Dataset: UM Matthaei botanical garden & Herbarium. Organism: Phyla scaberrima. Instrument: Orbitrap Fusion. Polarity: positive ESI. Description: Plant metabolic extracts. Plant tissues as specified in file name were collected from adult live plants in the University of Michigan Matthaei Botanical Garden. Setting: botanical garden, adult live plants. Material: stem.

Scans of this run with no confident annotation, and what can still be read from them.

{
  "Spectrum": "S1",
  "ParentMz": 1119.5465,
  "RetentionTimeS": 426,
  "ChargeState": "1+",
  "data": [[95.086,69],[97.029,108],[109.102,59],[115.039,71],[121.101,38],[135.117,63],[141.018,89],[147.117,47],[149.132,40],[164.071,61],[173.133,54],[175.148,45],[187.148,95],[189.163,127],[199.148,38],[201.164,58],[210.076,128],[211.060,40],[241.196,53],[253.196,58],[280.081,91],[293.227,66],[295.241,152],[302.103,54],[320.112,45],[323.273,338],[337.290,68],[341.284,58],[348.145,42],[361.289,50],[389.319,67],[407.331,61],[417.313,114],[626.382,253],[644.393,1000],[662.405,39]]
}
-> Low-mass fragments fit 141.018 C6H5O4+, 135.117 C10H15+, 97.029 C5H5O2+.

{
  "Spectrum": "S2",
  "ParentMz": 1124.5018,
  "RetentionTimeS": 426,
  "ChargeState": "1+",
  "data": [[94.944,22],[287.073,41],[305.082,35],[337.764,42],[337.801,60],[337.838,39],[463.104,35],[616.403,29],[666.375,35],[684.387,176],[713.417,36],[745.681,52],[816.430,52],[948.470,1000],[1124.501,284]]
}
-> Best ion formula, uncertain: C53H83KNO22+. Another ion of the same compound would help confirm this.
Assigned peaks: 1124.501: C53H83KNO22+ (precursor); 948.470: C47H75KNO16+; 816.430: C42H67KNO12+; 684.387: C37H59KNO8+

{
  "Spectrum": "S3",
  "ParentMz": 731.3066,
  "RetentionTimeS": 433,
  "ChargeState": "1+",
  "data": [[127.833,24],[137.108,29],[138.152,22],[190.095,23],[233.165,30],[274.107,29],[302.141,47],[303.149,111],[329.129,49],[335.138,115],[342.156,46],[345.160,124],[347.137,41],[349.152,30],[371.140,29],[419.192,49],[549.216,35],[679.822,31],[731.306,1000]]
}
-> Candidate ion formulas, none certain: C42H43N4O8+ (score 0.09, explains 83%).

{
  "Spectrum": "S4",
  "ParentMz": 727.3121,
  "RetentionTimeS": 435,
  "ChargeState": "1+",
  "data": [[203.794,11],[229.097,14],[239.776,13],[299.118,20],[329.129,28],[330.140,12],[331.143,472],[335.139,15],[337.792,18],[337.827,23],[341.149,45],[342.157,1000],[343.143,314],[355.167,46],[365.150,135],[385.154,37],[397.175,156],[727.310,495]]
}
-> Candidate ion formulas, none certain: C30H51N2O18+ (score 0.54, explains 82%). If C30H51N2O18+: main product ions: 397.175 C22H25N2O5+, 365.150 C21H21N2O4+, 343.143 C22H19N2O2+, 341.149 C19H21N2O4+, 331.143 C21H19N2O2+.

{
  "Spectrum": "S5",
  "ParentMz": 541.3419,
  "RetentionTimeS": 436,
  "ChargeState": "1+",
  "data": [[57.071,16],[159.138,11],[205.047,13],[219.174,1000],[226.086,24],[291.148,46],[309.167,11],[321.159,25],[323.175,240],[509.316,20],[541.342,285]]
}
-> Candidate ion formulas, none certain: C35H45N2O3+ (score 0.71, explains 87%). The first would be C35H44N2O3 as [M+H]+. If C35H45N2O3+: fragments: 323.175 C20H23N2O2+, 291.148 C19H19N2O+, 219.174 C15H23O+.

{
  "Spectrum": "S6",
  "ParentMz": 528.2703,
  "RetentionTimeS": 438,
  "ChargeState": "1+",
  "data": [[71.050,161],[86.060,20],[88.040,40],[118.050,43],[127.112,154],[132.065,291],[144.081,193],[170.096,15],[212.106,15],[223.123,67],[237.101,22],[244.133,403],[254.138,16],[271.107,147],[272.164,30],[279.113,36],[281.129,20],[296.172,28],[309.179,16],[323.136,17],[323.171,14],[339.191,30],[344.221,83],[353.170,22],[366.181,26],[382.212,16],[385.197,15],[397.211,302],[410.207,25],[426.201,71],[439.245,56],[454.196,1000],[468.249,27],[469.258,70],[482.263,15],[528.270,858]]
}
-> Low-mass fragments fit 144.081 C10H10N+, 132.065 C5H10NO3+, 127.112 C8H15O+. Candidate ion formulas, none certain: C28H38N3O7+ (score 0.44, explains 89%).

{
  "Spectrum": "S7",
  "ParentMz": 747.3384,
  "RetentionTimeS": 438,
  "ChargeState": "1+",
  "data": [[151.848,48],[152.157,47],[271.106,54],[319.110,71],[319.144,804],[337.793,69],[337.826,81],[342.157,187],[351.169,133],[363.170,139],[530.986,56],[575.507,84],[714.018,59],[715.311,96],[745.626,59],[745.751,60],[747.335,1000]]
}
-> Precursor loses CH4O to 715.311. Candidate ion formulas, none certain: C30H55N2O19+ (score 0.09, explains 52%).

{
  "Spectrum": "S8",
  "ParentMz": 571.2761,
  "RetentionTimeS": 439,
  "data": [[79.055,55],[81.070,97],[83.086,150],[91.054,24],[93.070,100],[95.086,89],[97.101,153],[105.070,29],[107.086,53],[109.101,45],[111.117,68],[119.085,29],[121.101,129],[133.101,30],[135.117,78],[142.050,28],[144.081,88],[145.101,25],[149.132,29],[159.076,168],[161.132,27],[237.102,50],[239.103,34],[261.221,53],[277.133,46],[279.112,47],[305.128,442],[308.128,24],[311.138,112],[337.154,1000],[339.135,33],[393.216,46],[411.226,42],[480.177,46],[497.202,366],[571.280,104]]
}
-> Low-mass fragments fit 159.076 C6H11N2O3+, 144.081 C10H10N+, 135.117 C10H15+, 121.101 C9H13+, 111.117 C8H15+, 107.086 C8H11+, 97.101 C7H13+, 95.086 C7H11+, 81.070 C6H9+.
